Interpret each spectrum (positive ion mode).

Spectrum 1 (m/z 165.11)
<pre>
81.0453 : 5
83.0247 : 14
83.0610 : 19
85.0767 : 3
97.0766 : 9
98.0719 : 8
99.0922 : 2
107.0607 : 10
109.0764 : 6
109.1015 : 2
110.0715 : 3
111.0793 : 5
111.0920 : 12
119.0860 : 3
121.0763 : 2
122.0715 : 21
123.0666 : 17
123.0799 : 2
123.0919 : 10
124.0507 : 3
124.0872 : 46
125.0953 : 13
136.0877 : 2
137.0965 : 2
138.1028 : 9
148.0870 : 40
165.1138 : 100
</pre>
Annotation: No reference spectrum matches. No formula scored well. Fragments with one fitting formula: 85.0767 C4H9N2+. RT 11.0 min.

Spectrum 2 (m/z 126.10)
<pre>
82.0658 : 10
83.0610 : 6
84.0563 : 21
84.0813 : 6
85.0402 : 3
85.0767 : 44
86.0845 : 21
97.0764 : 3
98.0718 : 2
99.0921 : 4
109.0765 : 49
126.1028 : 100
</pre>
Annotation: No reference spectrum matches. No formula scored well. RT 11.0 min.

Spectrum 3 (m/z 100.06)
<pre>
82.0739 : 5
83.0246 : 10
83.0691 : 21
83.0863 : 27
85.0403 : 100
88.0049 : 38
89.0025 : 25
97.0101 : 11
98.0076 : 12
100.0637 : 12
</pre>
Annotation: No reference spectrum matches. No formula scored well. RT 11.0 min.

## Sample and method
Instrument: Q Exactive
Material: mixture of 137 standard compounds
Run type: standard
Method: Q Exactive
Dose: 100 pM
Study: 137 Standarts QE No Background
